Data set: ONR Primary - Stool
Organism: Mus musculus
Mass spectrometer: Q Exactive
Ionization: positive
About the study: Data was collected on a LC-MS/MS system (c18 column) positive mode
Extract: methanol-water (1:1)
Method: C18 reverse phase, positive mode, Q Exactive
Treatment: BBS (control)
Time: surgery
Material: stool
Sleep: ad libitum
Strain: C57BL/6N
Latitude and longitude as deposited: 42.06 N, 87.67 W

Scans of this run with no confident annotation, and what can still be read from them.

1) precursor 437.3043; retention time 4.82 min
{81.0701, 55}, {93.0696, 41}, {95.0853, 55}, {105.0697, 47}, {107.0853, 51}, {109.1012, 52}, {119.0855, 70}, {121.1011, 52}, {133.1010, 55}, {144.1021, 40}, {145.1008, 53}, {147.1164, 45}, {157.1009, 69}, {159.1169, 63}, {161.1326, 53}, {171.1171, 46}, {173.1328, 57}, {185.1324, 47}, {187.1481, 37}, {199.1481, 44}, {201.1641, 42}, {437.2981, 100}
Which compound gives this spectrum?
By mass alone: 173.1328 C13H17+, 159.1169 C12H15+, 157.1009 C12H13+, 145.1008 C11H13+, 133.1010 C10H13+, 119.0855 C9H11+, 95.0853 C7H11+, 81.0701 C6H9+. No formula scored well. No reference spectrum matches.

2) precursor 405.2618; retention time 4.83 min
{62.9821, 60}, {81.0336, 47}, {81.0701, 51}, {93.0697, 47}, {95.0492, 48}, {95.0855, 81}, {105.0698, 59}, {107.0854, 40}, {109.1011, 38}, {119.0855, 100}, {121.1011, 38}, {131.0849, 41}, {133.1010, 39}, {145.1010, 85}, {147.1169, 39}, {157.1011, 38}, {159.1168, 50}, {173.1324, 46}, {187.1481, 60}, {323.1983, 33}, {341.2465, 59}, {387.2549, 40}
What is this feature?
Neutral losses: CH2O2 + H2O to 341.2465. Tentative composition C24H37O5+. This scan alone may not settle the call.

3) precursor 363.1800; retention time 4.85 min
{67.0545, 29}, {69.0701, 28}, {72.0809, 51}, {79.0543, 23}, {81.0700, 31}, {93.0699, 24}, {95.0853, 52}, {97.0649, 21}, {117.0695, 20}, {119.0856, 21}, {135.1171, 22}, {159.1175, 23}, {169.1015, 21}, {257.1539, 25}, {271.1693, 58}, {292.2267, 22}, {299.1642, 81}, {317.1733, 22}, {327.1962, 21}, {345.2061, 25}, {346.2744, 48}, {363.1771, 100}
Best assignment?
Neutral losses: CH2O2 + H2O to 299.1642. By mass alone: 135.1171 C10H15+, 95.0853 C7H11+, 93.0699 C7H9+, 81.0700 C6H9+, 79.0543 C6H7+, 72.0809 C4H10N+, 69.0701 C5H9+, 67.0545 C5H7+. No formula scored well. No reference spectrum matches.

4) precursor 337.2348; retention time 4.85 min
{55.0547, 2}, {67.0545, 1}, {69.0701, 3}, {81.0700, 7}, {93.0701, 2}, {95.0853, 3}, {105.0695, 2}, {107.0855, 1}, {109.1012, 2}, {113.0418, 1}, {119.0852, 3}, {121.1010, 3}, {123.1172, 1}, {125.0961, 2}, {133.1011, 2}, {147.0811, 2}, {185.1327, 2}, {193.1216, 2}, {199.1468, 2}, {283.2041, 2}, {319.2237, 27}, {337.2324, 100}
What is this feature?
Neutral losses: H2O to 319.2237. By mass alone: 133.1011 C10H13+, 125.0961 C8H13O+, 121.1010 C9H13+, 119.0852 C9H11+, 105.0695 C8H9+, 95.0853 C7H11+, 81.0700 C6H9+, 69.0701 C5H9+. Candidate ion formulas, none certain: C18H34NaO4+ (88% of fragment height). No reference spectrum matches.

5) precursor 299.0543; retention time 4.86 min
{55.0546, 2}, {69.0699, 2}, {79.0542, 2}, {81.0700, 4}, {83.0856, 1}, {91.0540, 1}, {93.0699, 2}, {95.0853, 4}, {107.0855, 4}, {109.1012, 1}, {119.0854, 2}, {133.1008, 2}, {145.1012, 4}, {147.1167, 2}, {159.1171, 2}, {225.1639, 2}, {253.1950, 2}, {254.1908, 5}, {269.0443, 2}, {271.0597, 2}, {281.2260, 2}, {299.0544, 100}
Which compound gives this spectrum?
Neutral losses: CO to 271.0597, CH2O to 269.0443. The ion is C16H11O6+. This scan alone may not settle the call.

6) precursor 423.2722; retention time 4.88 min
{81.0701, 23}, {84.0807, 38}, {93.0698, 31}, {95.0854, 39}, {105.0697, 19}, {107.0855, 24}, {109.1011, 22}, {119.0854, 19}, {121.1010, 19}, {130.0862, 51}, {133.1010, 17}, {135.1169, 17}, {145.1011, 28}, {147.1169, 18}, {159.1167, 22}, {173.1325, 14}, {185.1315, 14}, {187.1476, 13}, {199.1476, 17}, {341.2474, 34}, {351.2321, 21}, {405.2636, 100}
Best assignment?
By mass alone: 159.1167 C12H15+, 145.1011 C11H13+, 130.0862 C6H12NO2+, 107.0855 C8H11+, 95.0854 C7H11+, 93.0698 C7H9+, 84.0807 C5H10N+, 81.0701 C6H9+. Commonly read as 84.0807 (lysine or pipecolate immonium), though other structures fit. No formula scored well. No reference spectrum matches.

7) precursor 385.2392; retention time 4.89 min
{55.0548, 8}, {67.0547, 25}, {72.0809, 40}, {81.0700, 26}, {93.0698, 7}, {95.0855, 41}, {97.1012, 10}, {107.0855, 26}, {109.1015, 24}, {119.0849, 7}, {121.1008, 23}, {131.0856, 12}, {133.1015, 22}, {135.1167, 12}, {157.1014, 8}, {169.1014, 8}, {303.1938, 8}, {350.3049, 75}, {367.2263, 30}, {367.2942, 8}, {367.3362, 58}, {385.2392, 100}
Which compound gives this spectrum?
By mass alone: 133.1015 C10H13+, 121.1008 C9H13+, 109.1015 C8H13+, 107.0855 C8H11+, 95.0855 C7H11+, 81.0700 C6H9+, 72.0809 C4H10N+, 67.0547 C5H7+. No formula scored well. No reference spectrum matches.

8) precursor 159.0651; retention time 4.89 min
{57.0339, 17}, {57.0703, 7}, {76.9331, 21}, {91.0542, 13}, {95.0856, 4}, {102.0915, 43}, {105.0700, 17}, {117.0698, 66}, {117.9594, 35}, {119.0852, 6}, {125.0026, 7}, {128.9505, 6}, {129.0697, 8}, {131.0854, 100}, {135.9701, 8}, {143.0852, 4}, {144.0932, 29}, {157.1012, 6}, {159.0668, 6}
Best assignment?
Likely inorganic or metal-containing ion. This scan alone may not settle the call.

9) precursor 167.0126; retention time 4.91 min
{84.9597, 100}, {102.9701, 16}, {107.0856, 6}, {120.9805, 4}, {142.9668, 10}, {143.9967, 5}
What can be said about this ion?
Likely inorganic or metal-containing ion.

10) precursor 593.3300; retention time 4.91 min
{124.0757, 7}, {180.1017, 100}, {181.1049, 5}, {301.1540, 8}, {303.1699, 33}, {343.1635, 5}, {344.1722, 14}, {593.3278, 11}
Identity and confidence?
Main product ions: 343.1635 C19H23N2O4+, 303.1699 C17H23N2O3+, 301.1540 C17H21N2O3+, 180.1017 C10H14NO2+, 124.0757 C7H10NO+. [M+H]+ of C33H44N4O6; best candidate, uncertain: Urobilinogen, CCC1=C(C)C(Cc2[nH]c(Cc3[nH]c(CC4NC(=O)C(C)=C4CC)c(C)c3CCC(=O)O)c(CCC(=O)O)c2C)NC1=O. Class: Tetrapyrroles and derivatives.
Candidates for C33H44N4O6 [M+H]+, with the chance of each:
- 0.69 Urobilinogen, CCC1=C(C)C(Cc2[nH]c(Cc3[nH]c(CC4NC(=O)C(C)=C4CC)c(C)c3CCC(=O)O)c(CCC(=O)O)c2C)NC1=O
- 0.06 CCC1=C(C)C(Cc2[nH]c(Cc3[nH]c(CC4NC(=O)C(CC)=C4C)c(C)c3CCC(=O)O)c(CCC(=O)O)c2C)NC1=O
- 0.25 none of these

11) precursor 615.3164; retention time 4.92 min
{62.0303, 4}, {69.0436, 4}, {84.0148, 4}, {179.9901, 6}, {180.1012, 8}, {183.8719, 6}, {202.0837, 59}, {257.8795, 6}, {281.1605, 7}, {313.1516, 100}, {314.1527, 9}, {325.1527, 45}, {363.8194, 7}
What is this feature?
Fragment formulas: 325.1527 C17H22N2NaO3+, 202.0837 C10H13NNaO2+, 180.1012 C10H14NO2+. Likely Urobilinogen, CCC1=C(C)C(Cc2[nH]c(Cc3[nH]c(CC4NC(=O)C(C)=C4CC)c(C)c3CCC(=O)O)c(CCC(=O)O)c2C)NC1=O (C33H44N4O6, [M+Na]+).
Candidates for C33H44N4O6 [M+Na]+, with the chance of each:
- 0.72 Urobilinogen, CCC1=C(C)C(Cc2[nH]c(Cc3[nH]c(CC4NC(=O)C(C)=C4CC)c(C)c3CCC(=O)O)c(CCC(=O)O)c2C)NC1=O
- 0.08 CCC1=C(C)C(Cc2[nH]c(Cc3[nH]c(CC4NC(=O)C(CC)=C4C)c(C)c3CCC(=O)O)c(CCC(=O)O)c2C)NC1=O
- 0.20 none of these

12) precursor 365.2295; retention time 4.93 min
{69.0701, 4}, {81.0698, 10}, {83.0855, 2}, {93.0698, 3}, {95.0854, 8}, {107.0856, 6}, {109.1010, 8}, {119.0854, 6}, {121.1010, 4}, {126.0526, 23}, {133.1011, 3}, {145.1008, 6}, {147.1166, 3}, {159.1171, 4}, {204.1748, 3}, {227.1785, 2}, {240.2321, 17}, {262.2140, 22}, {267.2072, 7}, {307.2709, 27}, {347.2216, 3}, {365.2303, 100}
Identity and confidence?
Likely formula C19H34O5 ([M+Na]+, ion C19H34NaO5+). This ion alone may not settle the call.

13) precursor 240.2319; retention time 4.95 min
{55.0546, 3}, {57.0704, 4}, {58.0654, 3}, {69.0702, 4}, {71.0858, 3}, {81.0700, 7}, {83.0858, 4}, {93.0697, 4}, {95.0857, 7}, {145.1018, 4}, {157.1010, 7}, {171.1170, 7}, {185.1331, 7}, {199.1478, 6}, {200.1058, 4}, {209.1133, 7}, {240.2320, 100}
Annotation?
Assigned ions: 95.0857 C7H11+, 93.0697 C7H9+, 83.0858 C6H11+, 81.0700 C6H9+, 69.0702 C5H9+, 57.0704 C4H9+. Tentative composition C15H30NO+.

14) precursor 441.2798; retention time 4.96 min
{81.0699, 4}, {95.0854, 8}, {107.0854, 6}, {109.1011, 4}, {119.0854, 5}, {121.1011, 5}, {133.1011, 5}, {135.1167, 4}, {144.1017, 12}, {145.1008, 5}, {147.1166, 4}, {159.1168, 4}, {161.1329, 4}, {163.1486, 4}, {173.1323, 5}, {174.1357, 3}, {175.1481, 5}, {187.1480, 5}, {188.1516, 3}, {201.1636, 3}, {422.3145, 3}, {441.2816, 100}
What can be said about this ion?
Tentative composition C20H43NO7P+. What was isolated is the M+1 isotope of that ion.

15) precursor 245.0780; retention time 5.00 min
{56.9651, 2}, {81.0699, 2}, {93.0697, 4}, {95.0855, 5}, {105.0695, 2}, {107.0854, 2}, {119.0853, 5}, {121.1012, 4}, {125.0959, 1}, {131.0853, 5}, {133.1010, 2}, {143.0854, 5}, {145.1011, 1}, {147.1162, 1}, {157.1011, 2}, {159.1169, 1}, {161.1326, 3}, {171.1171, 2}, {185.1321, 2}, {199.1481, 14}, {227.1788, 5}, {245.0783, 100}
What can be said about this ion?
Main product ions: 143.0854 C11H11+, 131.0853 C10H11+, 121.1012 C9H13+, 119.0853 C9H11+, 95.0855 C7H11+, 93.0697 C7H9+. Likely formula C12H14O4 ([M+Na]+, ion C12H14NaO4+).

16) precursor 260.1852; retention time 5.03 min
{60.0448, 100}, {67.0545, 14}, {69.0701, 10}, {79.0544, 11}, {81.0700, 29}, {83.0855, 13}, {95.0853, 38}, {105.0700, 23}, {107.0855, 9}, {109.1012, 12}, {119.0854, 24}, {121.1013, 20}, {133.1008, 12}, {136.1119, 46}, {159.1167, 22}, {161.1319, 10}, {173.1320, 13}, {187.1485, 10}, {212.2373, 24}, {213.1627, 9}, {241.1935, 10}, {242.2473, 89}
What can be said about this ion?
Tentative composition C13H26NO4+. This ion alone may not settle the call.

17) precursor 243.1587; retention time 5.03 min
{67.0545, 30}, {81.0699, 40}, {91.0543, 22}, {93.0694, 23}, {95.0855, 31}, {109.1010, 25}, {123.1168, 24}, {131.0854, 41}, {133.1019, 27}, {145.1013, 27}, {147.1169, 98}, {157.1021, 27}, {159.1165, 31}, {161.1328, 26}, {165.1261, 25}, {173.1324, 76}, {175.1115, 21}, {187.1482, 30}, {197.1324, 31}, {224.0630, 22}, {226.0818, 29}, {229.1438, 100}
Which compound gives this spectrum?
Likely formula C13H22O4 ([M+H]+, ion C13H23O4+).

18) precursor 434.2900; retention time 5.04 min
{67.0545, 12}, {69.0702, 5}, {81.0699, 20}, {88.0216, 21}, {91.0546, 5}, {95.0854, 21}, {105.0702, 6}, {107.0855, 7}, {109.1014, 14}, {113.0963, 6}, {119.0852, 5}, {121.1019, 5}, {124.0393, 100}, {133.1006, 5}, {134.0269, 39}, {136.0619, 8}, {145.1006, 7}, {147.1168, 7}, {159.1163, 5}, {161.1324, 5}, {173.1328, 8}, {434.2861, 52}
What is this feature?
By mass alone: 173.1328 C13H17+, 147.1168 C11H15+, 145.1006 C11H13+, 124.0393 C6H6NO2+, 109.1014 C8H13+, 95.0854 C7H11+, 81.0699 C6H9+, 67.0545 C5H7+. No formula scored well. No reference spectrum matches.

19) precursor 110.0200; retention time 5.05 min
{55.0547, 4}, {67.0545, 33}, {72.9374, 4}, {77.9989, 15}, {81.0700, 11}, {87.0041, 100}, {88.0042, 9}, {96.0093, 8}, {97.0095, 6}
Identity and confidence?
No formula scored well. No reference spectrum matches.

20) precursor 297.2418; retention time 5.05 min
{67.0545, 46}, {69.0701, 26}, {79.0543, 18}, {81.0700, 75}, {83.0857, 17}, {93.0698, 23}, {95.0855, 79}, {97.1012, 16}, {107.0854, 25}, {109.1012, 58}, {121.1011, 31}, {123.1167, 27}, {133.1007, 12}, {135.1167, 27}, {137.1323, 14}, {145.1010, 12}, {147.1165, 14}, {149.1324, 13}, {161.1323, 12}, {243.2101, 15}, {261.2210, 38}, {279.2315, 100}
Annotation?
Neutral losses: H2O to 279.2315, 2 H2O to 261.2210, 3 H2O to 243.2101. Assigned ions: 279.2315 C18H31O2+, 95.0855 C7H11+, 81.0700 C6H9+. A weak lead: FA 18:1;O2, C18H34O4, [M+H-H2O]+.

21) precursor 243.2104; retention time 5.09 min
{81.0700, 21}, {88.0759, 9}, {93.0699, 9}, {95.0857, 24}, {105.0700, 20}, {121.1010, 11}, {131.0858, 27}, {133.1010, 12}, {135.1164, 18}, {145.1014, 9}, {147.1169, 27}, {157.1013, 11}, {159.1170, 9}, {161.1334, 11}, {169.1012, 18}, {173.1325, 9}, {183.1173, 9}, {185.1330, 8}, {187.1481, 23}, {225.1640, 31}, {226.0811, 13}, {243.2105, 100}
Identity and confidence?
Neutral losses: C4H8 to 187.1481. Fragment formulas: 187.1481 C14H19+, 147.1169 C11H15+, 131.0858 C10H11+, 95.0857 C7H11+. Tentative composition C18H27+.

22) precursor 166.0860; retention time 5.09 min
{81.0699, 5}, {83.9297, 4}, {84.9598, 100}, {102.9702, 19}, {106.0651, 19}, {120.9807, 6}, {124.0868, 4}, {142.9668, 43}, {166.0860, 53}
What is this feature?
Neutral losses: C2H4O2 to 106.0651. Main product ions: 106.0651 C7H8N+, 81.0699 C6H9+. The ion is C9H12NO2+. Some main peaks are unassigned, so the spectrum may be mixed.
